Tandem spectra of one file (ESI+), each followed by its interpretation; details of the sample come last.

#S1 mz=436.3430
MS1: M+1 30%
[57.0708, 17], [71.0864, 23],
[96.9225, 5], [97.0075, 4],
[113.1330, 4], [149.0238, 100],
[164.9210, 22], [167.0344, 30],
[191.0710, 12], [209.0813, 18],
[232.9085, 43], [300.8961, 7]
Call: [M+NH4]+ of C26H42O4; a weak lead is Diisononyl phthalate, CC(C)CCCCCCOC(=O)c1ccccc1C(=O)OCCCCCCC(C)C or something close to it. tR 7.6 min. CE 27.5.
Candidates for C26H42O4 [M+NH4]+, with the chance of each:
Diisononyl phthalate, CC(C)CCCCCCOC(=O)c1ccccc1C(=O)OCCCCCCC(C)C, p=0.27
3-O-pentadecyl 1-O-propyl benzene-1,3-dicarboxylate, CCCCCCCCCCCCCCCOC(=O)c1cccc(C(=O)OCCC)c1, p=0.03
Dinonyl phthalate, CCCCCCCCCOC(=O)c1ccccc1C(=O)OCCCCCCCCC, p=0.03
Octyl decyl phthalate, CCCCCCCCCCOC(=O)c1ccccc1C(=O)OCCCCCCCC, p=0.03
something else, p=0.64
Annotated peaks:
57.0708 C4H9+
71.0864 C5H11+
113.1330 C8H17+
149.0238 C8H5O3+
167.0344 C8H7O4+
191.0710 C11H11O3+
209.0813 C11H13O4+

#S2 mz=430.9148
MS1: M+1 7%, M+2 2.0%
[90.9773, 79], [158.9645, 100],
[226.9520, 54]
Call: Likely salt cluster ion: C6H6O12Na7+. tR 7.7 min. CE 27.5.

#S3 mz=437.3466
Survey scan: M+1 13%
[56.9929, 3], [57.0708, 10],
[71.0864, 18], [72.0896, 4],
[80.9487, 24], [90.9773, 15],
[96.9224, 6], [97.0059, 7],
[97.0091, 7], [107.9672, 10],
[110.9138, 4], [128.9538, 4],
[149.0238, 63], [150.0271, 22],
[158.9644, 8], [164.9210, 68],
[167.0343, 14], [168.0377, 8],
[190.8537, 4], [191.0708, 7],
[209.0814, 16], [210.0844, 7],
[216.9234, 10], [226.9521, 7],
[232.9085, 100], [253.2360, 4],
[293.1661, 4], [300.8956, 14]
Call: Composition C26H46NO4+; not identified further. What was isolated is the M+1 isotope of that ion. tR 7.7 min. CE 27.5.

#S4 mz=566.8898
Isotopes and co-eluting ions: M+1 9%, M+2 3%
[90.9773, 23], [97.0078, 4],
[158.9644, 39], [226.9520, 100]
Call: Reads as inorganic or metal-containing ion. tR 7.7 min. CE 27.5.

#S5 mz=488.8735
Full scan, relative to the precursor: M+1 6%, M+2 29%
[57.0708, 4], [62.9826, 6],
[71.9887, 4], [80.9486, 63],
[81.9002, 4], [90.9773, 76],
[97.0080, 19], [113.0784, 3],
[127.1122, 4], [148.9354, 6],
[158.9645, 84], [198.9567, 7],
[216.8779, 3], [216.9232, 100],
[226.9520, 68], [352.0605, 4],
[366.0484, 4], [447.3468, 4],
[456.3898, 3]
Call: Reads as inorganic or metal-containing ion. tR 7.7 min. CE 27.5.

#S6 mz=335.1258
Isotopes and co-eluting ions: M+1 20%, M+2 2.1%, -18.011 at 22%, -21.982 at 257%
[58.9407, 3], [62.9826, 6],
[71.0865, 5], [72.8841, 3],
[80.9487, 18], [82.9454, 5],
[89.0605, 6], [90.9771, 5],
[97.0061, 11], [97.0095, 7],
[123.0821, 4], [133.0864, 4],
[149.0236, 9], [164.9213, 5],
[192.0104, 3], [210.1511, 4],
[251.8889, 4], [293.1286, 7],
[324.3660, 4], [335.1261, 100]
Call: Composition C19H20NaO4+; not identified further. Another ion of the same compound would help confirm this. tR 7.7 min. CE 27.5.

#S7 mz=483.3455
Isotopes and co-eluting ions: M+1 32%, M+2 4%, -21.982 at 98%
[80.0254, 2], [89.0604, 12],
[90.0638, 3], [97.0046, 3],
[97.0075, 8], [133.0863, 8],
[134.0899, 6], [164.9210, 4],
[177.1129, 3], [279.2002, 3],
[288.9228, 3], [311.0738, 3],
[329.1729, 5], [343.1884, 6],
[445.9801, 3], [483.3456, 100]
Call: Ion formula probably C29H48NaO4+. tR 7.7 min. CE 27.5.
Candidates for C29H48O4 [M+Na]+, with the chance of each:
CCCCCCCCCCCOC(=O)c1ccc(C(=O)OCCCCCCCCCC)cc1 (in silico), p=0.12
1-O-decyl 2-O-undecyl benzene-1,2-dicarboxylate, CCCCCCCCCCCOC(=O)c1ccccc1C(=O)OCCCCCCCCCC, p=0.04
something else, p=0.84
Annotated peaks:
80.0254 C5H4O+•
329.1729 C18H26NaO4+
343.1884 C19H28NaO4+
483.3456 C29H48NaO4+ (precursor)

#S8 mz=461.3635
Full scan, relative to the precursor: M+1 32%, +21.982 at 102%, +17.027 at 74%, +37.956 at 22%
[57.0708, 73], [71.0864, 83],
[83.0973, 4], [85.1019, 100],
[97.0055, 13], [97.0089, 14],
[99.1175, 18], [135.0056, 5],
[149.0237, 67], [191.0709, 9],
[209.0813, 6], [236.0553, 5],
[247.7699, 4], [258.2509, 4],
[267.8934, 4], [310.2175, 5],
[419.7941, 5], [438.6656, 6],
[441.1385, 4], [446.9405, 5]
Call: [M+H]+ of C29H48O4; a weak lead is CC(C)CCCCCCCCOC(=O)c1ccccc1C(=O)OCCCCCCCC(C)C or something close to it. tR 7.7 min. CE 27.5.
Candidates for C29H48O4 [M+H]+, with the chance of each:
CC(C)CCCCCCCCOC(=O)c1ccccc1C(=O)OCCCCCCCC(C)C, p=0.16
1-O-decyl 2-O-undecyl benzene-1,2-dicarboxylate, CCCCCCCCCCCOC(=O)c1ccccc1C(=O)OCCCCCCCCCC, p=0.08
CC(C)CCCCCCCCCCOC(=O)c1ccccc1C(=O)OCCCCCC(C)C, p=0.05
1-O-decyl 2-O-(9-methyldecyl) benzene-1,2-dicarboxylate, CCCCCCCCCCOC(=O)c1ccccc1C(=O)OCCCCCCCCC(C)C, p=0.04
2-O-(8-methylnonyl) 1-O-undecyl benzene-1,2-dicarboxylate, CCCCCCCCCCCOC(=O)c1ccccc1C(=O)OCCCCCCCC(C)C, p=0.03
something else, p=0.64
Annotated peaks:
57.0708 C4H9+
71.0864 C5H11+
85.1019 C6H13+
99.1175 C7H15+
149.0237 C8H5O3+
191.0709 C11H11O3+
209.0813 C11H13O4+

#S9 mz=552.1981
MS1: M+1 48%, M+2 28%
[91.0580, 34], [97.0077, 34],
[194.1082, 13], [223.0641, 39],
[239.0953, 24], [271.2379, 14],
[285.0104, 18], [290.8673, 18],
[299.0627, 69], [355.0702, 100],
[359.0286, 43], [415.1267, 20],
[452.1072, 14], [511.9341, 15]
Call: Reads as siloxane background ion. tR 7.7 min. CE 27.5.

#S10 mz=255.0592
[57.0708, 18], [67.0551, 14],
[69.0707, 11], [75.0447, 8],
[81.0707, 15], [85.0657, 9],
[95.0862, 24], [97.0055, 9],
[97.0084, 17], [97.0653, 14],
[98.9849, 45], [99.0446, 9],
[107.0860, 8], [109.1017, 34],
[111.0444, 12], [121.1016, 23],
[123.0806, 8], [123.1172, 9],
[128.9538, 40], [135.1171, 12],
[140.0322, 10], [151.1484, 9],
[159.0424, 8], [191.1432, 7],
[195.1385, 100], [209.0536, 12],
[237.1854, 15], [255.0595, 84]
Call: By mass alone: 99.0446 C5H7O2+, 75.0447 C3H7O2+. No formula scored well. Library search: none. The spectrum may be mixed. tR 7.7 min. CE 27.5.

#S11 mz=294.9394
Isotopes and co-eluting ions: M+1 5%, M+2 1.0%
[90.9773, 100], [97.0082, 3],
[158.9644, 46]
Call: Reads as inorganic or metal-containing ion. tR 7.7 min. CE 27.5.

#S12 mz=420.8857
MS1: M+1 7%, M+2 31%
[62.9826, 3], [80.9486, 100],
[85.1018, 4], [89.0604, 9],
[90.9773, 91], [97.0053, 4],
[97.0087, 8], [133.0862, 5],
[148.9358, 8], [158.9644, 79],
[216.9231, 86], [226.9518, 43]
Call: Reads as inorganic or metal-containing ion. tR 7.7 min. CE 27.5.

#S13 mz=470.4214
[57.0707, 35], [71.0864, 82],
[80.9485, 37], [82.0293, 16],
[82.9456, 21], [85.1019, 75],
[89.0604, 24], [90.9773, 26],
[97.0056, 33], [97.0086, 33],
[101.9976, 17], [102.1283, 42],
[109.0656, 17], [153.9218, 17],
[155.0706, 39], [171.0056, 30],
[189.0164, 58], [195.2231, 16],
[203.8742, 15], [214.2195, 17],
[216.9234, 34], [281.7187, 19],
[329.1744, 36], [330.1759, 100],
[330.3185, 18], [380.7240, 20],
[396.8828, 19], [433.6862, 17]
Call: Ion formula probably C28H56NO4+. The spectrum may be mixed. tR 7.7 min. CE 27.5.

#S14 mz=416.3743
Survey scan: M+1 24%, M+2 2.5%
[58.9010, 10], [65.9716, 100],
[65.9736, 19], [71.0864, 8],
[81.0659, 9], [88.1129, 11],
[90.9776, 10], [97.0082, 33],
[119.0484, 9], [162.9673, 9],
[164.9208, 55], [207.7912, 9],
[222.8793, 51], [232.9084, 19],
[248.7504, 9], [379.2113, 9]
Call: Ion formula probably C24H50NO4+. This scan alone may not settle the call. Much of the strong signal is not assigned to this ion. tR 7.7 min. CE 27.5.

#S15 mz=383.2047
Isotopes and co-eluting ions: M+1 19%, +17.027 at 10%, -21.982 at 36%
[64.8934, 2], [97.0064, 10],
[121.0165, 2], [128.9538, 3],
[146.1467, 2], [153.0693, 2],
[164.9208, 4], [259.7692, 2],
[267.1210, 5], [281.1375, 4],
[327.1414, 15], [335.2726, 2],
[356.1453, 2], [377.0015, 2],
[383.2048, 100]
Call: Composition C18H32NaO7+; not identified further. This scan alone may not settle the call. tR 7.7 min. CE 27.5.

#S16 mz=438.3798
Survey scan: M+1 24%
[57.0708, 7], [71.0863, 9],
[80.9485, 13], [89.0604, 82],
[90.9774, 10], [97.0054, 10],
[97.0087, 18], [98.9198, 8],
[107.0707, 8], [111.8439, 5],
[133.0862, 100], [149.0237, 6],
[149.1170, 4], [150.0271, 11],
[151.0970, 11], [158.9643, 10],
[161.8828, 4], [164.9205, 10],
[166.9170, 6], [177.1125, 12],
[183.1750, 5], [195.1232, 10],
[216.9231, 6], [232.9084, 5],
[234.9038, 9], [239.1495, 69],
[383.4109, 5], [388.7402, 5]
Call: C23H52NO6+; most likely C23H48O6 as [M+NH4]+. No structure assigned. tR 7.7 min. CE 27.5.
Candidates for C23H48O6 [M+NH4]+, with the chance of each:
2-[2-[2-[2-(2-tridecoxyethoxy)ethoxy]ethoxy]ethoxy]ethanol, CCCCCCCCCCCCCOCCOCCOCCOCCOCCO, p=0.30
CCCCCCCCCCCC(C)OCCOCCOCCOCCOCCO (in silico), p=0.07
something else, p=0.63
Annotated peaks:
57.0708 C4H9+
71.0863 C5H11+
107.0707 C4H11O3+
149.1170 C7H17O3+
151.0970 C6H15O4+
183.1750 C12H23O+
195.1232 C8H19O5+
239.1495 C10H23O6+

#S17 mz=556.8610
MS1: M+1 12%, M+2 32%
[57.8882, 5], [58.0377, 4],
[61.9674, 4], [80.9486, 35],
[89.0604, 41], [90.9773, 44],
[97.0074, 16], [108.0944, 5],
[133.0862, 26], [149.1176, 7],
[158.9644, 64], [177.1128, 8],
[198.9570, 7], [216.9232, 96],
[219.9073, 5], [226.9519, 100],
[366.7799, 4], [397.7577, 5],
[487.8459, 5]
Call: Reads as inorganic or metal-containing ion. tR 7.7 min. CE 27.5.

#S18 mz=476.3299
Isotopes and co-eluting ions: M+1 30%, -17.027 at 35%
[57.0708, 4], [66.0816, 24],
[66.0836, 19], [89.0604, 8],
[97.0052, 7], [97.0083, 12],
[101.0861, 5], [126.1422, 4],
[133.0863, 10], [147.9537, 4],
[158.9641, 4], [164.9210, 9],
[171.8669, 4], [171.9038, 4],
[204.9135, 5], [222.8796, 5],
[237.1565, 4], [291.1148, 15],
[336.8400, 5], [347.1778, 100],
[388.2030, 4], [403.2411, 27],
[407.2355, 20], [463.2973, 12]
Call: By mass alone: 133.0863 C6H13O3+, 89.0604 C4H9O2+. Tentative formulas, best first: C28H47NO3P+ (46% of fragment height). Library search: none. tR 7.7 min. CE 27.5.

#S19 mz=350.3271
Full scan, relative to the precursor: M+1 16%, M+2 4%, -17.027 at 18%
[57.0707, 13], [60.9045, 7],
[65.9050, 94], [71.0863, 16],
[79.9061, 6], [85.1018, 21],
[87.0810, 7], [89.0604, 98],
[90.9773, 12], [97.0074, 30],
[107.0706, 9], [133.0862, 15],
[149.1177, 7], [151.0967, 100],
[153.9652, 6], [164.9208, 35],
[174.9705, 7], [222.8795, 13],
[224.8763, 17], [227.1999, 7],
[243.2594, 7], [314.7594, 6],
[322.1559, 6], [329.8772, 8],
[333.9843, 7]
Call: C19H44NO4+; most likely C19H40O4 as [M+NH4]+. No structure assigned. Likely class: Organooxygen compounds. tR 7.7 min. CE 27.5.
Candidates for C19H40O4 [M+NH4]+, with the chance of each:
2-[2-(2-tridecoxyethoxy)ethoxy]ethanol, CCCCCCCCCCCCCOCCOCCOCCO, p=0.49
2-[2-(2-tridecan-2-yloxyethoxy)ethoxy]ethanol, CCCCCCCCCCCC(C)OCCOCCOCCO, p=0.05
something else, p=0.46
Annotated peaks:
57.0707 C4H9+
71.0863 C5H11+
85.1018 C6H13+
87.0810 C5H11O+
107.0706 C4H11O3+
149.1177 C7H17O3+
151.0967 C6H15O4+

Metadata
Species: Homo sapiens
Acquired on: Thermo Q Exactive Orbitrap
Run details: method: ACN phase; reversed phase C18; positive mode; treatment: adipogenic differentiation cocktail; strain: TERT-hWA; material: Adipocyte spheroids; time: day 19; extract: ACN phase
Study: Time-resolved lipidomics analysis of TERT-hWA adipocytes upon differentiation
